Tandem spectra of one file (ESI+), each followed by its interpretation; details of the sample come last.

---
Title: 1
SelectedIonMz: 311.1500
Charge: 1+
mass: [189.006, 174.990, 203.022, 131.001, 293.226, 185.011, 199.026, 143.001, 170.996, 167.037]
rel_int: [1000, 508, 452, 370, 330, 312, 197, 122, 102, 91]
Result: No formula scored well. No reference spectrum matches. Retention 7.6 min.

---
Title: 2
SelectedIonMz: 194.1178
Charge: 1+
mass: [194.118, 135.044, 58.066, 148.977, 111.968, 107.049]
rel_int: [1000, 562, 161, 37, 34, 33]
label: ["C11H16NO2+ precursor", "C8H7O2+ (loss of C3H9N)", "C3H8N+", null, null, "C7H7O+ (loss of C4H9NO)"]
Result: [M]+ of C11H16NO2; a weak lead is (4-carboxyphenyl)methyl-trimethylazanium, C[N+](C)(C)Cc1ccc(C(=O)O)cc1 or something close to it. Retention 7.6 min.
Chance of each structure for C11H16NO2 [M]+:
- (4-carboxyphenyl)methyl-trimethylazanium, C[N+](C)(C)Cc1ccc(C(=O)O)cc1 (35%)
- (3-carboxyphenyl)methyl-trimethylazanium, C[N+](C)(C)Cc1cccc(C(=O)O)c1 (6%)
- other (59%)

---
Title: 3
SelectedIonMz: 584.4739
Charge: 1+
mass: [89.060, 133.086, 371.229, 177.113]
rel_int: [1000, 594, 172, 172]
label: ["C4H9O2+", "C6H13O3+", "C16H35O9+", "C8H17O4+"]
Result: [M+NH4]+ of C30H62O9; a weak lead is CCCCCCCCCCCCCCOCCOCCOCCOCCOCCOCCOCCOCCO or something close to it. Retention 7.6 min.
Chance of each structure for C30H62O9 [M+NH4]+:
- CCCCCCCCCCCCCCOCCOCCOCCOCCOCCOCCOCCOCCO (60%)
- other (40%)

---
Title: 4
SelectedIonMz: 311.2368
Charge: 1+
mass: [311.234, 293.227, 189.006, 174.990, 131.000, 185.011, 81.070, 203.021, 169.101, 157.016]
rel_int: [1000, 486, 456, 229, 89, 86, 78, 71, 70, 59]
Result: Mass differences fit H2O to 293.227. Fragments with one fitting formula: 169.101 C13H13+, 81.070 C6H9+. No formula scored well. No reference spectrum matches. Retention 7.6 min.

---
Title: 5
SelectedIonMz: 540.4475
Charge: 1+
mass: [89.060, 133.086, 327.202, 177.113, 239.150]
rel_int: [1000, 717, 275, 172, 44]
label: [null, null, "C14H31O8+", null, "C10H23O6+"]
Result: [M+NH4]+ of C28H58O8; a weak lead is CCCCCCCCCCCCCCOCCOCCOCCOCCOCCOCCOCCO or something close to it. Retention 7.7 min.
Chance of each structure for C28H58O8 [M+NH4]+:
- CCCCCCCCCCCCCCOCCOCCOCCOCCOCCOCCOCCO (60%)
- other (40%)

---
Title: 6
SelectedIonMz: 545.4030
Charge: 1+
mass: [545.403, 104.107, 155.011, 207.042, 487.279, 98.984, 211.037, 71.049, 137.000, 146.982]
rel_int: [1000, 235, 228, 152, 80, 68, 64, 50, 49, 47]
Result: Composition C28H58NaO8+; not identified further. Another ion of the same compound would help confirm this. Retention 7.7 min.

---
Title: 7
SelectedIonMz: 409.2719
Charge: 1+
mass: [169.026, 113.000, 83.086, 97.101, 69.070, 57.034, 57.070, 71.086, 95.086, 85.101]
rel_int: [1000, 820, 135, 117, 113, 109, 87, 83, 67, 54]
label: ["C4H10O5P+", "CH6O4P+", "C6H11+", "C7H13+", "C5H9+", "C3H5O+", "C4H9+", "C5H11+", "C7H11+", "C6H13+"]
Result: C20H42O6P+; most likely C20H41O6P as [M+H]+. No structure assigned. Retention 7.7 min.
Chance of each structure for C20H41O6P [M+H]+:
- CCCCCCCCCCCCCCCC1OCC(COP(=O)(O)OC)O1 (in silico) (19%)
- other (81%)

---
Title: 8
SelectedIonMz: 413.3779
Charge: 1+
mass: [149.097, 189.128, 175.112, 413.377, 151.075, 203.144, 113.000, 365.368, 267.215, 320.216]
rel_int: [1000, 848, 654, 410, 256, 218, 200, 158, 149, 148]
label: ["C10H13O+", "C13H17O+", "C12H15O+", "C29H49O+ precursor", null, null, null, null, null, null]
Result: [M+H-H2O]+ of C29H50O2; a weak lead is alpha-Tocopherol, Cc1c(C)c2c(c(C)c1O)CCC(C)(CCCC(C)CCCC(C)CCCC(C)C)O2 or something close to it. This scan alone may not settle the call. Retention 7.7 min.
Chance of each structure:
- alpha-Tocopherol, Cc1c(C)c2c(c(C)c1O)CCC(C)(CCCC(C)CCCC(C)CCCC(C)C)O2 as [M+H-H2O]+ (57%)
- 2,5,7,8-tetramethyl-2-(4,8,12-trimethyltridecyl)chromene, Cc1cc(C)c2c(c1C)OC(C)(CCCC(C)CCCC(C)CCCC(C)C)C=C2 as [M+H]+ (in silico) (4%)
- 2-hexadecyl-2,5,7,8-tetramethyl-3,4-dihydrochromen-6-ol, CCCCCCCCCCCCCCCCC1(C)CCc2c(C)c(O)c(C)c(C)c2O1 as [M+H-H2O]+ (3%)
- Cc1cc(C)c2c(c1C)OC(C)(CCCC(C)CCCC(C)CCCC(C)C)C(O)C2 as [M+H-H2O]+ (3%)
- Cc1c(C)c2c(c(C)c1O)CC(C)(CCCC(C)CCCC(C)CCCC(C)C)OC2 as [M+H-H2O]+ (3%)
- other (30%)

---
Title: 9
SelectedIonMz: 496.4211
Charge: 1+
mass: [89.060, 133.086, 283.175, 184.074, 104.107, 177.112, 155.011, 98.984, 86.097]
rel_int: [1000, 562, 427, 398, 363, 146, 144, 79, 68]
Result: Fragments with one fitting formula: 133.086 C6H13O3+, 104.107 C5H14NO+, 89.060 C4H9O2+, 86.097 C5H12N+. No formula scored well. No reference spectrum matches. Retention 7.7 min.

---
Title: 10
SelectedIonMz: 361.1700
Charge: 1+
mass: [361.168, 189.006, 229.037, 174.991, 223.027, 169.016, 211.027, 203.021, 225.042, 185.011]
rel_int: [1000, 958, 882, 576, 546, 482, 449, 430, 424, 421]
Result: Likely nickel adduct ion: NiC17H35O2S+. Retention 7.7 min.

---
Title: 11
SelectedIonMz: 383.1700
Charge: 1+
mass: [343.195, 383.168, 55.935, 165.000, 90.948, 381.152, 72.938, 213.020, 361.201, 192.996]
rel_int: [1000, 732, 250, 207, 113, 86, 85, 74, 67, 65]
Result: No formula scored well. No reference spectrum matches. Retention 7.7 min.

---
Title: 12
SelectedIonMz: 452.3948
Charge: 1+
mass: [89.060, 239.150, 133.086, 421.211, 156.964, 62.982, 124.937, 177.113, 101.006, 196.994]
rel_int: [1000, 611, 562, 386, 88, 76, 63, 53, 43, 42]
label: [null, "C10H23O6+", null, null, null, null, null, null, null, null]
Result: C24H54NO6+; most likely C24H50O6 as [M+NH4]+. No structure assigned. Retention 7.7 min.
Chance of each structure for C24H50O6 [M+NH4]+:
- CCCCCCCCCCCCCCOCCOCCOCCOCCOCCO (47%)
- other (53%)

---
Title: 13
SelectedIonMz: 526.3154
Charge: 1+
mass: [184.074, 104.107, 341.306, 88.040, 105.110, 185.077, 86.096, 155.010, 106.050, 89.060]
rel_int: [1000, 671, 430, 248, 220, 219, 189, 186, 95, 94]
label: ["C5H15NO4P+", "C5H14NO+", "C21H41O3+", "C3H6NO2+", null, null, "C5H12N+", "C3H8O5P+", "C3H8NO3+", "C4H9O2+"]
Result: A weak lead: LPS 18:0, C24H48NO9P, [M+H]+. Retention 7.8 min.

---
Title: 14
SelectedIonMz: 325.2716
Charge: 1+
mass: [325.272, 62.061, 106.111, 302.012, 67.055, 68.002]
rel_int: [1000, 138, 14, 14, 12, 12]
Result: Fragments with one fitting formula: 67.055 C5H7+, 62.061 C2H8NO+. No formula scored well. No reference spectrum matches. Retention 7.8 min.

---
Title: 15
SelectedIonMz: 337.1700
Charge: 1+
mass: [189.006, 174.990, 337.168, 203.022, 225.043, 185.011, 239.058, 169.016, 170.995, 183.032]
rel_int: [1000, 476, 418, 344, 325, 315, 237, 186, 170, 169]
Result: Likely nickel adduct ion: NiC15H35O2S+. Retention 7.8 min.

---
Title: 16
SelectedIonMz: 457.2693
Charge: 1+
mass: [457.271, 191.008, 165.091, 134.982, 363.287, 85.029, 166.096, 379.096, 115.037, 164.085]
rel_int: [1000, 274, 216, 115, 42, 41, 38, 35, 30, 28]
label: ["C22H43NaO6P+ precursor", "C4H9NaO5P+", "C10H13O2+", "CH5NaO4P+", "C21H40NaO3+ (loss of CH3O3P)", "C4H5O2+", null, null, "C3H8NaO3+", null]
Result: C22H43NaO6P+; most likely C22H43O6P as [M+Na]+. No structure assigned. Retention 7.8 min.
Chance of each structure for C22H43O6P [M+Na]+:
- CCCCCCCCCCCCCCCCCC(=O)OCC1COP(=O)(OC)O1 (in silico) (10%)
- CCCCCCCCC=CCCCCCCCC1OCC(COP(=O)(O)OC)O1 (in silico) (5%)
- other (85%)

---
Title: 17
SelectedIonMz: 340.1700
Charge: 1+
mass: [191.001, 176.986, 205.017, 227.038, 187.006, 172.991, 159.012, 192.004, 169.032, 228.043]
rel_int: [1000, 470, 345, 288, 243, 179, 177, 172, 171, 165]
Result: No formula scored well. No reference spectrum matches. Retention 7.8 min.

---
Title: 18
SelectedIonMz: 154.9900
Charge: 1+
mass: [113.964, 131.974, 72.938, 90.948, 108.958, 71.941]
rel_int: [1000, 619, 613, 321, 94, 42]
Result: Likely inorganic or metal-containing ion. Retention 7.8 min.

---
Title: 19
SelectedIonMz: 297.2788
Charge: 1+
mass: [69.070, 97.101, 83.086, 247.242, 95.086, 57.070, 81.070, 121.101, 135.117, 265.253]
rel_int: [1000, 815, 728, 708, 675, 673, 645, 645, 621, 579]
label: ["C5H9+", "C7H13+", "C6H11+", "C18H31+ (loss of CH6O2)", "C7H11+", "C4H9+", "C6H9+", "C9H13+", "C10H15+", "C18H33O+ (loss of CH4O)"]
Result: A weak lead: FA 18:1 methyl ester, C19H36O2, [M+H]+. Retention 7.8 min.

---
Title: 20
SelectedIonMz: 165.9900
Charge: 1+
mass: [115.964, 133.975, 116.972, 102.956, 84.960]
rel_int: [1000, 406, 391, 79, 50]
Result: Likely inorganic or metal-containing ion. Retention 7.8 min.

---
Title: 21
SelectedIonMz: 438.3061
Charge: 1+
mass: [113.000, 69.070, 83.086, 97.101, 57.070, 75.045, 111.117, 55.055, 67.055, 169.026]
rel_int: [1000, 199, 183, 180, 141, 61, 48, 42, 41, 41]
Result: Fragments with one fitting formula: 97.101 C7H13+, 83.086 C6H11+, 75.045 C3H7O2+, 69.070 C5H9+, 57.070 C4H9+. No formula scored well. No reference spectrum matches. Retention 7.9 min.

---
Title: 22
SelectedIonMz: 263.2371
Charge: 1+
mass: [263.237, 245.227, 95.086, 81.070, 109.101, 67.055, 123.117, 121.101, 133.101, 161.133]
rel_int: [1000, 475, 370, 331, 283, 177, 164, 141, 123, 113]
label: ["C18H31O+ precursor", "C18H29+ (loss of H2O)", "C7H11+", "C6H9+", "C8H13+", "C5H7+", "C9H15+", "C9H13+", "C10H13+", "C12H17+"]
Result: Composition C18H31O+; not identified further. Retention 7.9 min.

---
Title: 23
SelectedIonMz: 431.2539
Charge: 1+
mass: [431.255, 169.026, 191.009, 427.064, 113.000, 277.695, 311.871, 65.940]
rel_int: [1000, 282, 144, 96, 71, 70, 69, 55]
label: ["C20H41NaO6P+ precursor", null, "C4H9NaO5P+", null, null, null, null, null]
Result: Ion formula probably C20H41NaO6P+. Another ion of the same compound would help confirm this. Retention 7.9 min.

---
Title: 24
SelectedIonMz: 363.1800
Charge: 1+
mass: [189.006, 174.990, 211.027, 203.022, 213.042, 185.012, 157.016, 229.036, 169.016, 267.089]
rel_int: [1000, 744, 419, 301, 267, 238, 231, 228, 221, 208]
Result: Likely metal adduct ion. Retention 8.0 min.

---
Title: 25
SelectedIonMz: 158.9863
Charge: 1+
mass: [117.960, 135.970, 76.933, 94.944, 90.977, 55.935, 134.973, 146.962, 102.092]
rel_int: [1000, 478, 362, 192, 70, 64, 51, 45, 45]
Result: Likely inorganic or metal-containing ion. Retention 8.0 min.

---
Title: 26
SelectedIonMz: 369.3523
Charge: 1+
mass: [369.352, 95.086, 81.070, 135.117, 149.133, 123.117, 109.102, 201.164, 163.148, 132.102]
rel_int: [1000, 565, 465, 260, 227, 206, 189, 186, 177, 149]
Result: Fragments with one fitting formula: 163.148 C12H19+, 149.133 C11H17+, 135.117 C10H15+, 132.102 C6H14NO2+, 123.117 C9H15+, 109.102 C8H13+, 95.086 C7H11+, 81.070 C6H9+. No formula scored well. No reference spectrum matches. Retention 8.0 min.

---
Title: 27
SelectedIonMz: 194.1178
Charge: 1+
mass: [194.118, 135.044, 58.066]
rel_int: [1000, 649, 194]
label: ["C11H16NO2+ precursor", "C8H7O2+ (loss of C3H9N)", "C3H8N+"]
Result: [M]+ of C11H16NO2; a weak lead is (4-carboxyphenyl)methyl-trimethylazanium, C[N+](C)(C)Cc1ccc(C(=O)O)cc1 or something close to it. Retention 8.1 min.
Chance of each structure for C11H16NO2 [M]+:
- (4-carboxyphenyl)methyl-trimethylazanium, C[N+](C)(C)Cc1ccc(C(=O)O)cc1 (35%)
- (3-carboxyphenyl)methyl-trimethylazanium, C[N+](C)(C)Cc1cccc(C(=O)O)c1 (6%)
- other (59%)

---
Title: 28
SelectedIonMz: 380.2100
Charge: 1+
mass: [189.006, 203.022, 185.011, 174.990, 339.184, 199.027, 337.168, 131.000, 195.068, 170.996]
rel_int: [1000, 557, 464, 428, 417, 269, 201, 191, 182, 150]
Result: Likely metal adduct ion. Retention 8.2 min.

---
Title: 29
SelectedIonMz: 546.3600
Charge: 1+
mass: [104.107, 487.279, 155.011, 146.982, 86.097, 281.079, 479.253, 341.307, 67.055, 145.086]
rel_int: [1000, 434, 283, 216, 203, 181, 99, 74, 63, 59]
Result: Fragments with one fitting formula: 145.086 C7H13O3+, 104.107 C5H14NO+, 86.097 C5H12N+, 67.055 C5H7+. No formula scored well. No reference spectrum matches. Retention 8.2 min.

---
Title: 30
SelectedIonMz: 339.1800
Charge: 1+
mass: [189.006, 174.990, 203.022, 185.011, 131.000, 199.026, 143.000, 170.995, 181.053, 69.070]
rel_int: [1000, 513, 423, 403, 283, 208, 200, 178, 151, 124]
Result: Fragments with one fitting formula: 69.070 C5H9+. No formula scored well. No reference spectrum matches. Retention 8.2 min.

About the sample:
Organism or sample type: Mus musculus
Acquired on: Q Exactive
This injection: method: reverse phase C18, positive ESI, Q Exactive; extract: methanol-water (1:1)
Dataset: ABX 3D Mouse Plates 1-16
